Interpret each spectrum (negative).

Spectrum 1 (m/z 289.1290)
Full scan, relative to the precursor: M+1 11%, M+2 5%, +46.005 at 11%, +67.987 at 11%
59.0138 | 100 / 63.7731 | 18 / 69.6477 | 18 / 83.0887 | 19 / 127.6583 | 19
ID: Ion formula probably C13H21O7-. Confidence 0.66. It comes off at 1693 s. Collision energy 30.
Peaks:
- 59.0138 = C2H3O2-

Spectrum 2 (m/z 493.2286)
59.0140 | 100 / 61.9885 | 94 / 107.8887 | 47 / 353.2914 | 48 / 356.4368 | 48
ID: Ion formula probably C22H37O12-. This ion alone may not settle the call. Some main peaks are unassigned, so the spectrum may be mixed. The spectrum may be mixed. It comes off at 1694 s. Collision energy 30.

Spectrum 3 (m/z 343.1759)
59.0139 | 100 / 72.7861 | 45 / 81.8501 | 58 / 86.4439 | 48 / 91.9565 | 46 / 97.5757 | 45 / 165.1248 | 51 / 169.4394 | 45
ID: Ion formula probably C17H27O7-. Some main peaks are unassigned, so the spectrum may be mixed. The spectrum may be mixed. It comes off at 1693 s. Collision energy 30.

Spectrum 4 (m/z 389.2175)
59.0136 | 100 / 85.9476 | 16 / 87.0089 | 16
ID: Ion formula C19H33O8-; adduct and structure open. Confidence 0.93. The spectrum may be mixed. It comes off at 1692 s. Collision energy 30.
Peaks:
- 59.0136 = C2H3O2-
- 87.0089 = C3H3O3-

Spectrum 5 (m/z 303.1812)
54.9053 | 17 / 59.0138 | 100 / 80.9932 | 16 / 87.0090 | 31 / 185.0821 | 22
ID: Ion formula probably C15H27O6-. Confidence 0.72. The spectrum may be mixed. It comes off at 1693 s. Collision energy 30.
Peaks:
- 59.0138 = C2H3O2-
- 87.0090 = C3H3O3-
- 185.0821 = C9H13O4- loss of C6H14O2

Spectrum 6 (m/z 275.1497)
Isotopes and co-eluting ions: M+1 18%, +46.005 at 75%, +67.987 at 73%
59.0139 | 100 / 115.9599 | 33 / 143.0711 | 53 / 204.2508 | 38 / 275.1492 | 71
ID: Ion formula probably C13H23O6-. Confidence 0.90. It comes off at 1693 s. Collision energy 30.
Peaks:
- 59.0139 = C2H3O2-
- 143.0711 = C7H11O3- loss of C6H12O3
- 275.1492 = C13H23O6- (precursor)

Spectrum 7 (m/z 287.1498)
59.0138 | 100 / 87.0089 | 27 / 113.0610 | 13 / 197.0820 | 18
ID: Ion C14H23O6-, likely [M-H]- of C14H24O6; structure open. Confidence 0.78. The spectrum may be mixed. It comes off at 1692 s. Collision energy 30.
Peaks:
- 59.0138 = C2H3O2-
- 87.0089 = C3H3O3-
- 113.0610 = C6H9O2- loss of C8H14O4
- 197.0820 = C10H13O4- loss of C4H10O2

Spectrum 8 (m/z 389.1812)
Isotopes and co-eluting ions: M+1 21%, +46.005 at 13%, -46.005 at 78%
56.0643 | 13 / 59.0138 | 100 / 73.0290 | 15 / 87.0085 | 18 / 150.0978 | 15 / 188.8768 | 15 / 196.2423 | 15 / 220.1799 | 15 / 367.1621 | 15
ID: Ion formula probably C18H29O9-. Confidence 0.65. It comes off at 1694 s. Collision energy 30.
Peaks:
- 59.0138 = C2H3O2-
- 73.0290 = C3H5O2-
- 87.0085 = C3H3O3-

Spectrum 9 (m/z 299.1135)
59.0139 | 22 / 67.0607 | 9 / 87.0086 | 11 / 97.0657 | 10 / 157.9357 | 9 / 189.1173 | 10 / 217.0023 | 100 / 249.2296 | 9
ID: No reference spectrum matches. No confident formula. The spectrum may be mixed. It comes off at 1693 s. Collision energy 30.

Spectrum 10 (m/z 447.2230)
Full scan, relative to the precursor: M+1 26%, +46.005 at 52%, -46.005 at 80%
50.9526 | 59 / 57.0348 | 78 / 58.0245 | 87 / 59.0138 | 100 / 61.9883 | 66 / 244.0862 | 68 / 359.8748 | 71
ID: Ion formula probably C21H35O10-. A better scan would help confirm this. Some main peaks are unassigned, so the spectrum may be mixed. It comes off at 1695 s. Collision energy 30.

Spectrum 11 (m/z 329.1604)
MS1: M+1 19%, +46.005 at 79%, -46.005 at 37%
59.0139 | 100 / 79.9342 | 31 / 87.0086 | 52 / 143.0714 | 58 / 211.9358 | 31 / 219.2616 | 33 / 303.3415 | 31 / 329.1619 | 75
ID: Ion formula C16H25O7-; adduct and structure open. A better scan would help confirm this. Confidence 0.92. It comes off at 1694 s. Collision energy 30.
Peaks:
- 59.0139 = C2H3O2-
- 87.0086 = C3H3O3-
- 143.0714 = C7H11O3- loss of C9H14O4
- 329.1619 = C16H25O7- (precursor)

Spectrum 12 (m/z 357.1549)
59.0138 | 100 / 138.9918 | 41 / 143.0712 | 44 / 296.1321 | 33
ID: Ion formula C17H25O8-; adduct and structure open. A better scan would help confirm this. Confidence 0.95. The spectrum may be mixed. It comes off at 1693 s. Collision energy 30.
Peaks:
- 59.0138 = C2H3O2-
- 143.0712 = C7H11O3-

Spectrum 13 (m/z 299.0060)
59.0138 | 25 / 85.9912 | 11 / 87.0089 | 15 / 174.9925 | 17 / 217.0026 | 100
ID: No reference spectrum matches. No confident formula. The spectrum may be mixed. It comes off at 1694 s. Collision energy 30.

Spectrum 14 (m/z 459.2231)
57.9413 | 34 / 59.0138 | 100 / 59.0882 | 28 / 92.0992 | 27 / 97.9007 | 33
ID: Ion formula probably C22H35O10-. A better scan would help confirm this. Some main peaks are unassigned, so the spectrum may be mixed. The spectrum may be mixed. It comes off at 1695 s. Collision energy 30.

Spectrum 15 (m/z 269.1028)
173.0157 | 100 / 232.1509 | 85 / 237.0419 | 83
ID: Ion formula probably C13H17O6-. A better scan would help confirm this. The spectrum may be mixed. It comes off at 1694 s. Collision energy 30.

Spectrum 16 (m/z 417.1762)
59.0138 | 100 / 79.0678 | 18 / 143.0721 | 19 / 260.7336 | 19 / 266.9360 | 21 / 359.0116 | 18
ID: Ion formula C19H29O10-; adduct and structure open. A better scan would help confirm this. Confidence 0.91. The spectrum may be mixed. It comes off at 1695 s. Collision energy 30.
Peaks:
- 59.0138 = C2H3O2-
- 143.0721 = C7H11O3-

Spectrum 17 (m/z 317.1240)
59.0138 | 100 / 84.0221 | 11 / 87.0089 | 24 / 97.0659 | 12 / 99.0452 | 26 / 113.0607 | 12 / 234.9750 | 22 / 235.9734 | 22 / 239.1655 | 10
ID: Ion formula probably C14H21O8-. The call may need more than this one scan. Confidence 0.81. The spectrum may be mixed. It comes off at 1693 s. Collision energy 30.
Peaks:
- 59.0138 = C2H3O2-
- 87.0089 = C3H3O3-
- 97.0659 = C6H9O-
- 99.0452 = C5H7O2-
- 113.0607 = C6H9O2-

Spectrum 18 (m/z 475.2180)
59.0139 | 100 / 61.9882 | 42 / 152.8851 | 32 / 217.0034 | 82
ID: Ion formula probably C22H35O11-. This ion alone may not settle the call. Some main peaks are unassigned, so the spectrum may be mixed. The spectrum may be mixed. It comes off at 1692 s. Collision energy 30.

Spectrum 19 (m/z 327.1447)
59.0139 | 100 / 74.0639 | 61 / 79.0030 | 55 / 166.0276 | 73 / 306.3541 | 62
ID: Ion formula probably C16H23O7-. A better scan would help confirm this. Confidence 0.71. The spectrum may be mixed. It comes off at 1693 s. Collision energy 30.
Peaks:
- 59.0139 = C2H3O2-
- 79.0030 = CH3O4-
- 166.0276 = C8H6O4-•

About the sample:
Sample origin: Caenorhabditis elegans
Acquired on: Thermo Orbitrap ID-X Tribrid
Preparation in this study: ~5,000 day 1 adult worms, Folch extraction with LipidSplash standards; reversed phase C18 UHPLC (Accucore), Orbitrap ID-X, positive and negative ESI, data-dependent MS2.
Method: negative mode lipidomics, C18
Material: whole worms (day 1 adults)
Time: day 1 adult
Genotype: wild type
Medium: NGM plates with OP50, 51 mM NaCl
Project: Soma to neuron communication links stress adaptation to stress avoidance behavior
